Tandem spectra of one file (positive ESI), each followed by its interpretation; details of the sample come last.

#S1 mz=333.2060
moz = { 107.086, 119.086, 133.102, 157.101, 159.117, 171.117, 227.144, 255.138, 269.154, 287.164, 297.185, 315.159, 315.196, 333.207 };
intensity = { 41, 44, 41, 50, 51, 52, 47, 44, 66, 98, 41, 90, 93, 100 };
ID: Ion C20H29O4+, likely [M+H]+ of C20H28O4; structure open. Estimated probability 0.86. Eluted at 8.4 min.
Fragment ions: 107.086 = C8H11+ | 119.086 = C9H11+ | 133.102 = C10H13+ | 157.101 = C12H13+ | 159.117 = C12H15+ | 171.117 = C13H15+ | 227.144 = C16H19O+ | 255.138 = C17H19O2+ | 269.154 = C18H21O2+ | 287.164 = C18H23O3+ | 297.185 = C20H25O2+ | 315.196 = C20H27O3+ | 333.207 = precursor

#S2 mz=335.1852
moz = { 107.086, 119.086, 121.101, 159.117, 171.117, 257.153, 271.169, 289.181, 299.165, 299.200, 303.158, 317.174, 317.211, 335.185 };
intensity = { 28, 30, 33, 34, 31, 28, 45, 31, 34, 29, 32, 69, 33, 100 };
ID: The ion is C19H27O5+. Estimated probability 1.00. Eluted at 8.8 min.
Fragment ions: 107.086 = C8H11+ | 119.086 = C9H11+ | 121.101 = C9H13+ | 159.117 = C12H15+ | 171.117 = C13H15+ | 271.169 = C18H23O2+ | 289.181 = C18H25O3+ | 299.165 = C19H23O3+ | 335.185 = precursor

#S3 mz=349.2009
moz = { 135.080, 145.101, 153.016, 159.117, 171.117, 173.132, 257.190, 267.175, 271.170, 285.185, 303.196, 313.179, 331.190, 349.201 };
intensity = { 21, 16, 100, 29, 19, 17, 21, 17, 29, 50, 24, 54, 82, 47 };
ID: Ion C20H29O5+, likely [M+H]+ of C20H28O5; structure open. Estimated probability 0.89. Eluted at 8.8 min.
Fragment ions: 135.080 = C9H11O+ | 145.101 = C11H13+ | 159.117 = C12H15+ | 171.117 = C13H15+ | 173.132 = C13H17+ | 257.190 = C18H25O+ | 267.175 = C19H23O+ | 271.170 = C18H23O2+ | 285.185 = C19H25O2+ | 303.196 = C19H27O3+ | 349.201 = precursor

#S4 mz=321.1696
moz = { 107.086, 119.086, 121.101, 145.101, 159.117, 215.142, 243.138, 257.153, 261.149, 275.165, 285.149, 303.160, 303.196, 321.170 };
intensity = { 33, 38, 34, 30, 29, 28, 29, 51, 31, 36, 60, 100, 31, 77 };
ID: Ion C18H25O5+, likely [M+H]+ of C18H24O5; structure open. Estimated probability 0.89. Eluted at 8.5 min.
Fragment ions: 107.086 = C8H11+ | 119.086 = C9H11+ | 121.101 = C9H13+ | 145.101 = C11H13+ | 159.117 = C12H15+ | 243.138 = C16H19O2+ | 261.149 = C16H21O3+ | 275.165 = C17H23O3+ | 285.149 = C18H21O3+ | 303.160 = C18H23O4+ | 321.170 = precursor

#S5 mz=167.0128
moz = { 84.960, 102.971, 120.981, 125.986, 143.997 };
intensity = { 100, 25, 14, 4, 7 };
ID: Reads as inorganic or metal-containing ion. Estimated probability 0.80. Eluted at 8.8 min.

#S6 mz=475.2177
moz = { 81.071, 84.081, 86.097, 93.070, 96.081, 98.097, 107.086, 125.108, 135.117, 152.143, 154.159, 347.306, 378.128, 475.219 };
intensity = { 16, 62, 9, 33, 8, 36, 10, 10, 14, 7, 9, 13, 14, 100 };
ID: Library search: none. No formula scored well. Small ions: 135.117 C10H15+, 125.108 C7H13N2+, 107.086 C8H11+, 98.097 C6H12N+, 96.081 C6H10N+, 93.070 C7H9+, 86.097 C5H12N+, 84.081 C5H10N+, 81.071 C6H9+. Often a marker: 84.081 (lysine or pipecolate immonium); isomers are possible. Eluted at 8.6 min.

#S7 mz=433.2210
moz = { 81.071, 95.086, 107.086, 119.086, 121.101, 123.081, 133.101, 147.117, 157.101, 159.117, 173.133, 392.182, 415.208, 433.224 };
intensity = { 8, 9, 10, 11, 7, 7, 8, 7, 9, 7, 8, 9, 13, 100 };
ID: Ion formula probably C24H33O7+. Another ion of the same compound would help confirm this. Estimated probability 0.65. Eluted at 8.6 min.
Fragment ions: 81.071 = C6H9+ | 95.086 = C7H11+ | 107.086 = C8H11+ | 119.086 = C9H11+ | 121.101 = C9H13+ | 123.081 = C8H11O+ | 133.101 = C10H13+ | 147.117 = C11H15+ | 157.101 = C12H13+ | 159.117 = C12H15+ | 173.133 = C13H17+ | 433.224 = precursor

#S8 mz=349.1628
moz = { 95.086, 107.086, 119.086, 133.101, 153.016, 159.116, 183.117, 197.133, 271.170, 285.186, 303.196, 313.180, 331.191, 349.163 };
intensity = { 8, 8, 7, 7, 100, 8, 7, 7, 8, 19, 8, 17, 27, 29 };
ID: Ion formula probably C17H26NaO6+. Another ion of the same compound would help confirm this. Estimated probability 0.63. Eluted at 8.8 min.
Fragment ions: 95.086 = C7H11+ | 107.086 = C8H11+ | 119.086 = C9H11+ | 133.101 = C10H13+ | 153.016 = C5H6NaO4+ | 159.116 = C12H15+ | 183.117 = C14H15+ | 197.133 = C15H17+ | 349.163 = precursor

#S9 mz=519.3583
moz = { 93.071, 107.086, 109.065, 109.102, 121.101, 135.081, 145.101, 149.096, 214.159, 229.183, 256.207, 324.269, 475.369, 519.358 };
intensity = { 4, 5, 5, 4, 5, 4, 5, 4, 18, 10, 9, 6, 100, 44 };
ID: Ion formula probably C33H47N2O3+. Estimated probability 0.86. Eluted at 8.8 min.
Fragment ions: 93.071 = C7H9+ | 107.086 = C8H11+ | 109.065 = C7H9O+ | 109.102 = C8H13+ | 121.101 = C9H13+ | 135.081 = C9H11O+ | 145.101 = C11H13+ | 214.159 = C15H20N+ | 256.207 = C18H26N+ | 324.269 = C23H34N+ | 475.369 = C32H47N2O+ | 519.358 = precursor

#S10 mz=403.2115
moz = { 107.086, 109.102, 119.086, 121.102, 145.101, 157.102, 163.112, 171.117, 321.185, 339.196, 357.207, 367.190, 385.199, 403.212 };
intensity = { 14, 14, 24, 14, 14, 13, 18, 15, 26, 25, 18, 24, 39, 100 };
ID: The ion is C23H31O6+. Estimated probability 0.99. Eluted at 8.8 min.
Fragment ions: 107.086 = C8H11+ | 109.102 = C8H13+ | 119.086 = C9H11+ | 121.102 = C9H13+ | 145.101 = C11H13+ | 157.102 = C12H13+ | 163.112 = C11H15O+ | 171.117 = C13H15+ | 321.185 = C22H25O2+ | 339.196 = C22H27O3+ | 357.207 = C22H29O4+ | 403.212 = precursor
Possible structures for C23H30O6 [M+H]+ (probability): CC12CCC3C(CCC4(O)CC(=O)CCC34C=O)C1(O)CCC2C1=CC(=O)OC1 8% | Cortisone acetate, CC(=O)OCC(=O)C1(O)CCC2C3CCC4=CC(=O)CCC4(C)C3C(=O)CC21C 4% | not listed 88%

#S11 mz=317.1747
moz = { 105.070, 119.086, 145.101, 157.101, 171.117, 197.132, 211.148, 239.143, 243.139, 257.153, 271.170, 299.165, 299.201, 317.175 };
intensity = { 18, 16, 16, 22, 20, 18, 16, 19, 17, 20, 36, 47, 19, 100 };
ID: Ion C19H25O4+, likely [M+H]+ of C19H24O4; structure open. Estimated probability 0.75. Eluted at 8.9 min.
Fragment ions: 105.070 = C8H9+ | 119.086 = C9H11+ | 145.101 = C11H13+ | 157.101 = C12H13+ | 171.117 = C13H15+ | 197.132 = C15H17+ | 211.148 = C16H19+ | 239.143 = C17H19O+ | 243.139 = C16H19O2+ | 257.153 = C17H21O2+ | 271.170 = C18H23O2+ | 299.165 = C19H23O3+ | 317.175 = precursor

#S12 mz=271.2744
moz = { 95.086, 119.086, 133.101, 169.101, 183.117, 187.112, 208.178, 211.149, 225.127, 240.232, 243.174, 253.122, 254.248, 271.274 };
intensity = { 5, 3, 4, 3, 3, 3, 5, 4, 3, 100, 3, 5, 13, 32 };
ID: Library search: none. Formula candidates: C16H35N2O+ (score 0.86, explains 41%). The first would be C16H34N2O as [M+H]+. If C16H35N2O+: fragments: 254.248 C16H32NO+, 240.232 C15H30NO+, 95.086 C7H11+. Losses from the precursor: NH3 to 254.248, CH5N to 240.232. Eluted at 8.6 min.

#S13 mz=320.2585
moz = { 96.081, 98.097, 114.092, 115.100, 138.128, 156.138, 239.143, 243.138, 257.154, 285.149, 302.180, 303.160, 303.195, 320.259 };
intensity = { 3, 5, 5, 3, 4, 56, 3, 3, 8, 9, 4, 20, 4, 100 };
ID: Ion C20H34NO2+, likely [M+H]+ of C20H33NO2; structure open. Estimated probability 0.86. Eluted at 8.5 min.
Fragment ions: 96.081 = C6H10N+ | 98.097 = C6H12N+ | 114.092 = C6H12NO+ | 138.128 = C9H16N+ | 156.138 = C9H18NO+ | 320.259 = precursor

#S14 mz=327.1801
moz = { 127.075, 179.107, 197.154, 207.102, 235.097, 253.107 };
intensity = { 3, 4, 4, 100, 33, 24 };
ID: Ion C17H27O6+, likely [M+H]+ of C17H26O6; structure open. Estimated probability 0.87. Eluted at 8.8 min.
Fragment ions: 179.107 = C11H15O2+ | 197.154 = C12H21O2+ | 207.102 = C12H15O3+ | 253.107 = C13H17O5+

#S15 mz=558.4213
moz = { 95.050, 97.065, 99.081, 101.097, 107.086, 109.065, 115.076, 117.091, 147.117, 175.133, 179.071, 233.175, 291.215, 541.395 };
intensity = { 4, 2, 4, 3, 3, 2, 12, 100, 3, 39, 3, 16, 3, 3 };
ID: [M+NH4]+ of C27H56O10; best candidate, uncertain: PPG (9), CC(O)COC(C)COC(C)COC(C)COC(C)COC(C)COC(C)COC(C)COC(C)CO. Estimated probability 0.66. Eluted at 8.5 min.
Fragment ions: 99.081 = C6H11O+ | 115.076 = C6H11O2+ | 117.091 = C6H13O2+ | 175.133 = C9H19O3+ | 233.175 = C12H25O4+
Possible structures for C27H56O10 [M+NH4]+ (probability): PPG (9), CC(O)COC(C)COC(C)COC(C)COC(C)COC(C)COC(C)COC(C)COC(C)CO 66% | not listed 34%

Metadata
Source given for the study: environmental samples
Acquired on: Q Exactive
Preparation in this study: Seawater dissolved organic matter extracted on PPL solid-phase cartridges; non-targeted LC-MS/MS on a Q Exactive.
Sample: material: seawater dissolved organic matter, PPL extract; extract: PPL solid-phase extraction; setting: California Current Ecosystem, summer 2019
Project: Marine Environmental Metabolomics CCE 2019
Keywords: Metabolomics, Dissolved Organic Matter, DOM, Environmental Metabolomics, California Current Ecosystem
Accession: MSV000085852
